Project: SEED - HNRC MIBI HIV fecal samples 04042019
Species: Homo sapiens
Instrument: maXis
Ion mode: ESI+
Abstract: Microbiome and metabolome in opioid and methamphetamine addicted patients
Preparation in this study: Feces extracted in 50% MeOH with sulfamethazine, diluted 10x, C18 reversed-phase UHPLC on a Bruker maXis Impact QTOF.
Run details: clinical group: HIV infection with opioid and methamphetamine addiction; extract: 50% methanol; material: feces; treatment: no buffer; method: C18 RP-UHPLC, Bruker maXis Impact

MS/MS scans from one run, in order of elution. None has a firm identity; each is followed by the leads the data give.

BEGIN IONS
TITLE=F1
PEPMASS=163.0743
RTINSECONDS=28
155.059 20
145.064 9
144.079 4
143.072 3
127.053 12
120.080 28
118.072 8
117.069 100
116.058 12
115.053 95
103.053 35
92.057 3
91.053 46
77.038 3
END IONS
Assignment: Neutral losses: 2 H2O to 127.053, CH2O2 to 117.069, C2H4O2 to 103.053. Tentative formulas, best first: C10H11O2+, score 0.90. If right, neutral C10H10O2, [M+H]+. Under C10H11O2+: fragments: 145.064 C10H9O+, 127.053 C10H7+, 117.069 C9H9+, 115.053 C9H7+, 103.053 C8H7+, 91.053 C7H7+. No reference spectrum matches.

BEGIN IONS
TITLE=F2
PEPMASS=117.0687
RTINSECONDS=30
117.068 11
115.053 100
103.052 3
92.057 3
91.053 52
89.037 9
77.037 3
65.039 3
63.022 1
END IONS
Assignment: Ion formula probably C9H9+.

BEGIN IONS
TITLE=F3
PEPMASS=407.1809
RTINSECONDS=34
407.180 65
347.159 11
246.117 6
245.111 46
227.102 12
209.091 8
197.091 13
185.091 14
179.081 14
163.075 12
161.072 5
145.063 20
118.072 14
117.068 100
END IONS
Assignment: Neutral losses: C2H4O2 to 347.159. Tentative formulas, best first: C20H27N2O7+, score 0.38. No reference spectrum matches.

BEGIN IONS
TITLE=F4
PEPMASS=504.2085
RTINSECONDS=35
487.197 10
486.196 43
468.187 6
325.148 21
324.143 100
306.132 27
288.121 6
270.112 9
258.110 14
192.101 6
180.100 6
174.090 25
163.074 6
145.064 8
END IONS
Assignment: Neutral losses: H2O to 486.196, C6H12O6 to 324.143. Tentative formulas, best first: C22H34NO12+, score 0.69. Under C22H34NO12+: main product ions: 486.196 C22H32NO11+, 468.187 C22H30NO10+, 324.143 C16H22NO6+, 306.132 C16H20NO5+, 270.112 C16H16NO3+, 258.110 C15H16NO3+, 192.101 C11H14NO2+, 180.100 C10H14NO2+, 174.090 C11H12NO+, 163.074 C10H11O2+, 145.064 C10H9O+. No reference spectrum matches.

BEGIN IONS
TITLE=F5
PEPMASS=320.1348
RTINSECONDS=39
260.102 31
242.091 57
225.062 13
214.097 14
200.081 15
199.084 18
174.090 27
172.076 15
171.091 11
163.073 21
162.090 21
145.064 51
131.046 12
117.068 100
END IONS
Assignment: Formula: undetermined. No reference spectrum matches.

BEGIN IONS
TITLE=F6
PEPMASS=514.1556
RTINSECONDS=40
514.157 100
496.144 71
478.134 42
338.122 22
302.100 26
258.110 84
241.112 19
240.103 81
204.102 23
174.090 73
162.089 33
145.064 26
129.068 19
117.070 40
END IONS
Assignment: Neutral losses: H2O to 496.144, 2 H2O to 478.134, C6H8O6 to 338.122. Small ions: 117.070 C9H9+. Formula: undetermined. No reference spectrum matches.

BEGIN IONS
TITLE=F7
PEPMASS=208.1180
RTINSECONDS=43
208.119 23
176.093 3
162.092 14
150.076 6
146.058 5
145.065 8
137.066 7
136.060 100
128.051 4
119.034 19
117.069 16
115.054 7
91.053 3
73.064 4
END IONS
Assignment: Tentative formulas, best first: C8H18NO5+, score 0.34. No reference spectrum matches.

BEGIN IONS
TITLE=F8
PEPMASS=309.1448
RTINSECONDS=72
274.106 13 C15H16NO4+ (loss of H2O + NH3)
204.102 7 C12H14NO2+
186.090 9 C12H12NO+
180.100 8 C10H14NO2+
174.091 22 C11H12NO+
163.074 12 C10H11O2+
162.090 61 C10H12NO+
146.065 8
145.063 43 C10H9O+
121.064 9 C8H9O+
117.069 100 C9H9+
115.055 9
91.053 8 C7H7+
84.044 21 C4H6NO+
END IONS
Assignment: Likely formula C15H20N2O5 ([M+H]+, ion C15H21N2O5+). Estimated probability 0.76.

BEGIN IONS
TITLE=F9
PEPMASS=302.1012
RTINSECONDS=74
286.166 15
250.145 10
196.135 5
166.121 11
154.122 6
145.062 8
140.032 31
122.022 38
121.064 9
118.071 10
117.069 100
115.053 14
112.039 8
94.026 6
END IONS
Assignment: Tentative formulas, best first: C16H16NO5+, score 0.87. If right, neutral C16H15NO5, [M+H]+. Under C16H16NO5+: assigned ions: 145.062 C10H9O+, 140.032 C6H6NO3+, 122.022 C6H4NO2+, 121.064 C8H9O+, 117.069 C9H9+, 115.053 C9H7+, 112.039 C5H6NO2+. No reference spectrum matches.

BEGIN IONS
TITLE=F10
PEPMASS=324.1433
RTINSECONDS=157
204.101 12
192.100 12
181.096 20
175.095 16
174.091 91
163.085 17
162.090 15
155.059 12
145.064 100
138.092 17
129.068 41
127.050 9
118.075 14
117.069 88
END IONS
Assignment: Neutral losses: C5H8O4 to 192.100, C6H10O5 to 162.090. Small ions: 138.092 C8H12NO+. Formula: undetermined. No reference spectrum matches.

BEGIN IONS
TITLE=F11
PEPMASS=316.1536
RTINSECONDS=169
316.153 47 precursor
225.100 4
163.074 6 C10H11O2+
155.087 5
154.085 72 C8H12NO2+
145.063 16 C10H9O+
137.075 5
136.075 27 C8H10NO+
121.063 13 C8H9O+
118.070 5
117.069 100 C9H9+
115.054 5 C9H7+
103.054 5 C8H7+
86.096 3
END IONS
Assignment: Ion formula probably C18H22NO4+. Estimated probability 0.70.

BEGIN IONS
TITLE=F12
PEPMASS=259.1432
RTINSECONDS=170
259.144 27 precursor
257.127 2
227.069 2
155.060 5 C10H7N2+
145.065 10 C10H9O+
131.000 3
121.061 7
118.071 6
117.069 100 C9H9+
115.053 12 C9H7+
103.053 5 C8H7+
98.076 3
97.075 41 C5H9N2+
91.054 3
END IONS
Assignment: Likely formula C15H18N2O2 ([M+H]+, ion C15H19N2O2+). Estimated probability 0.77.

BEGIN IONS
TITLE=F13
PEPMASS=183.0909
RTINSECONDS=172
183.091 100 precursor
168.068 9
142.062 8
128.062 5
115.053 27 C9H7+ (loss of C3H4N2)
97.969 7
END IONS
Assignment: [M+H]+ of C12H10N2; best candidate, uncertain: Harman, Cc1nccc2c1[nH]c1ccccc12. Estimated probability 0.66.
Chance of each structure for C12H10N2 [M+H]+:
- Harman, Cc1nccc2c1[nH]c1ccccc12: 66%
- Marinoquinoline A, Cc1nc2ccccc2c2cc[nH]c12: 5%
- 2,6-dimethylpyrrolo[3,2-f]indole, CC1=Cc2cc3c(cc2=N1)N=C(C)C=3: 4%
- none of these: 25%

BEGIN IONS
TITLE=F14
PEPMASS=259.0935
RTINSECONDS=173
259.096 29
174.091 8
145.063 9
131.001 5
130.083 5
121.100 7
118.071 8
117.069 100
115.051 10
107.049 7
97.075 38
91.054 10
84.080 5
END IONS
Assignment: Small ions: 91.054 C7H7+, 84.080 C5H10N+. Formula: undetermined. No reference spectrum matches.

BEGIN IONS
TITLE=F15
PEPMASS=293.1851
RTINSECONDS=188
181.105 5
180.100 55 C10H14NO2+
174.090 8 C11H12NO+
163.074 41 C10H11O2+
162.090 44 C10H12NO+
146.067 7
145.064 100 C10H9O+
121.064 6 C8H9O+
118.071 8
117.069 96 C9H9+
115.054 5 C9H7+
97.028 5 C5H5O2+
91.053 5 C7H7+
86.096 44 C5H12N+
END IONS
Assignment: Likely formula C16H24N2O3 ([M+H]+, ion C16H25N2O3+). Estimated probability 0.88.
Chance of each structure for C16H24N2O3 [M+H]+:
- CCC(C)C(N)C(=O)NC(CCC(=O)O)c1ccccc1: 10%
- CC(C)CC(N)C(=O)NC(CCC(=O)O)c1ccccc1: 5%
- 4-(2-aminohexanoylamino)-4-phenylbutanoic acid, CCCCC(N)C(=O)NC(CCC(=O)O)c1ccccc1: 4%
- 4-[[2-(butan-2-ylamino)acetyl]amino]-4-phenylbutanoic acid, CCC(C)NCC(=O)NC(CCC(=O)O)c1ccccc1: 4%
- none of these: 77%

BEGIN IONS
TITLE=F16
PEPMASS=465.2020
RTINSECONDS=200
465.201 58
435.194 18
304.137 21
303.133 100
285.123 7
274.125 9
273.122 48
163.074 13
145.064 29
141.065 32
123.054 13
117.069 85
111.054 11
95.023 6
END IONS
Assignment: Small ions: 111.054 C5H7N2O+. Tentative formulas, best first: C26H29N2O6+, score 0.16. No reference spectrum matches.

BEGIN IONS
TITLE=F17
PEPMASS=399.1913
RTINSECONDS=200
397.182 2
202.086 12 C12H12NO2+
175.092 11
174.091 100 C11H12NO+
163.072 2
162.090 2
146.096 4 C10H12N+
146.071 3
145.064 19 C10H9O+
130.069 2
129.068 12 C10H9+
118.074 2
117.069 5 C9H9+
86.096 3
END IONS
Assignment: Ion formula probably C22H27N2O5+. Estimated probability 0.68.

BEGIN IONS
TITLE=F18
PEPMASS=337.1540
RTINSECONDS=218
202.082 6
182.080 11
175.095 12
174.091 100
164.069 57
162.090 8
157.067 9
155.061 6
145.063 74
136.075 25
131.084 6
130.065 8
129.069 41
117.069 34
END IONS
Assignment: Small ions: 130.065 C9H8N+, 129.069 C10H9+. Formula: undetermined. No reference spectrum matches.

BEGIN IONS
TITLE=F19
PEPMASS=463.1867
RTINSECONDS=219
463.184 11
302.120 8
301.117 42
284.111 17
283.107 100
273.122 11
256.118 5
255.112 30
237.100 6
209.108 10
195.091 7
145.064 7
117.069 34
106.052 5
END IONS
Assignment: Tentative formulas, best first: C26H27N2O6+, score 0.09. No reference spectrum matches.

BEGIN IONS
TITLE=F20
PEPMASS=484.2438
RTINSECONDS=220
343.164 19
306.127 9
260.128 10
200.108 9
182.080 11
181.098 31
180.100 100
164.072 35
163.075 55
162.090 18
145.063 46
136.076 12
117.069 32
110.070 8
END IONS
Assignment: Small ions: 136.076 C8H10NO+, 117.069 C9H9+. Formula: undetermined. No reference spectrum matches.

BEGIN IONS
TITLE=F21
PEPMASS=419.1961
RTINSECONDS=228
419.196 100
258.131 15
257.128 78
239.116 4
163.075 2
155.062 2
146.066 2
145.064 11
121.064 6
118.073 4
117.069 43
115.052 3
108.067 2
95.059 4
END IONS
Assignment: Small ions: 117.069 C9H9+. Tentative formulas, best first: C22H28FN2O5+, score 0.89. If right, neutral C22H27FN2O5, [M+H]+. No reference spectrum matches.

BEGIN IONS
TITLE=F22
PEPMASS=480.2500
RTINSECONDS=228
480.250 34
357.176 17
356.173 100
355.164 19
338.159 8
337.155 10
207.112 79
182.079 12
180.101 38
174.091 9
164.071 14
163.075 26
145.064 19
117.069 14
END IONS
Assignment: Small ions: 117.069 C9H9+. Tentative formulas, best first: C27H34N3O5+, score 0.18. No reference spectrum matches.

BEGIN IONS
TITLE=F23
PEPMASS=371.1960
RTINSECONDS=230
371.197 100 precursor
313.109 5
257.126 17 C15H17N2O2+
225.095 8
145.065 5 C10H9O+
117.069 14 C9H9+
110.075 5
107.059 9 C6H7N2+
95.059 8 C5H7N2+
END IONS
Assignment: Ion formula probably C21H27N2O4+. Estimated probability 0.72.

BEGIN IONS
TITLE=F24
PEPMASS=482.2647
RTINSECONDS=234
482.264 100 precursor
358.183 7
357.180 31
356.172 9
340.173 18
339.171 77
321.159 23
207.113 9 C11H15N2O2+
194.104 11
180.098 5
169.103 5
168.101 23 C9H14NO2+
117.069 5 C9H9+
108.080 5 C7H10N+
END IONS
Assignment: Tentatively CN(C(=O)OCc1c(-c2ccc(C34CCC(CC(=O)O)(CC3)OC4)cc2)cnn1C)C1CCCC1 or a related isomer (C27H35N3O5, [M+H]+). Estimated probability 0.52.

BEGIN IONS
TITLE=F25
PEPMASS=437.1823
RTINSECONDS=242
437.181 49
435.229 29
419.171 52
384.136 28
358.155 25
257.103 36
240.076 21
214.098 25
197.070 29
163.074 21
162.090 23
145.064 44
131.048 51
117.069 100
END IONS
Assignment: Neutral losses: H2O to 419.171. Formula: undetermined. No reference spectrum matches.

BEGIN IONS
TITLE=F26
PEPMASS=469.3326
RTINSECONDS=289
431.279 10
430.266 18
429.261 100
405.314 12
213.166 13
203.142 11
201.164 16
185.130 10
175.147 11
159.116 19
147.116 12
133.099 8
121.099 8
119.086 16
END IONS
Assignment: Ion formula probably C30H45O4+. Some main peaks are unassigned, so the spectrum may be mixed.

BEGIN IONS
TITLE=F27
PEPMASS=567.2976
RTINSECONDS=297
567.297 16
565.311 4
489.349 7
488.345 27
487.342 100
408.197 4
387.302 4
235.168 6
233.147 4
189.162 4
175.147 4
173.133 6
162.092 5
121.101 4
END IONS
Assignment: Ion formula probably C32H40N4NaO4+. Another ion of the same compound would help confirm this. Some main peaks are unassigned, so the spectrum may be mixed.

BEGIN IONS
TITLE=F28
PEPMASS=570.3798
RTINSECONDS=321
534.356 11 C34H48NO4+ (loss of 2 H2O)
517.351 40
516.347 100 C34H46NO3+ (loss of 3 H2O)
338.254 19
337.251 67 C24H33O+
320.244 9
319.241 23 C24H31+
262.142 21 C15H20NO3+
227.143 10 C16H19O+
213.162 9 C16H21+
209.132 13 C16H17+
180.101 56 C10H14NO2+
163.092 12
162.091 74 C10H12NO+
END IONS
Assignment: Tentatively COC(=O)C(Cc1ccccc1)NC(=O)CCC(C)C1CCC2C3C(O)CC4CC(O)CCC4(C)C3CC(O)C12C or a related isomer (C34H51NO6, [M+H]+). Estimated probability 0.50.
Chance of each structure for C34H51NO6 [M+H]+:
- COC(=O)C(Cc1ccccc1)NC(=O)CCC(C)C1CCC2C3C(O)CC4CC(O)CCC4(C)C3CC(O)C12C: 40%
- CC(CCC(=O)NC(CCc1ccccc1)C(=O)O)C1CCC2C3C(O)CC4CC(O)CCC4(C)C3CC(O)C12C (in silico): 3%
- none of these: 57%

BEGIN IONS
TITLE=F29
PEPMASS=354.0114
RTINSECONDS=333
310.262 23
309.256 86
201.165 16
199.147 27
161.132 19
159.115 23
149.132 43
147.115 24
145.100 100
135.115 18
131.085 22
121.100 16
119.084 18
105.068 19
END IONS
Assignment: Small ions: 149.132 C11H17+, 145.100 C11H13+, 131.085 C10H11+, 121.100 C9H13+. Formula: undetermined. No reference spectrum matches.
